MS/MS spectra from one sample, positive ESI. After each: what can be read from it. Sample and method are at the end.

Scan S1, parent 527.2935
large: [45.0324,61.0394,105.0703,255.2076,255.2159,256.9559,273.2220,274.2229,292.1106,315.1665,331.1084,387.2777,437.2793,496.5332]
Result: No confident formula. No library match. Retention time: 709 s. Energy setting: 20.

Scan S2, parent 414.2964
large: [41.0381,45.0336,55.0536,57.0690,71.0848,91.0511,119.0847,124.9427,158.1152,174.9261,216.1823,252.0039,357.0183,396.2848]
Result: By mass alone: 119.0847 C9H11+, 71.0848 C5H11+, 57.0690 C4H9+, 55.0536 C4H7+, 45.0336 C2H5O+, 41.0381 C3H5+. No confident formula. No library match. Retention time: 715 s. Energy setting: 20.

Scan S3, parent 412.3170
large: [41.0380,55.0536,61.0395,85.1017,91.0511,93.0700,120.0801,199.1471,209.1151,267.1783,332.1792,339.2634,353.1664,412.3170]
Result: Ion formula probably C27H42NO2+. Retention time: 705 s. Energy setting: 20.

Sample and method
Organism or sample type: Homo sapiens
Mass spectrometer: Bruker TIMS tof MS
Run details: extract: FASP residue (concentrate); material: urine; chromatography: Reversed phase; Bruker Intensity Solo 1.8 C18-2 (2.1 × 100 mm 1.8 μm 90 Å)
Title: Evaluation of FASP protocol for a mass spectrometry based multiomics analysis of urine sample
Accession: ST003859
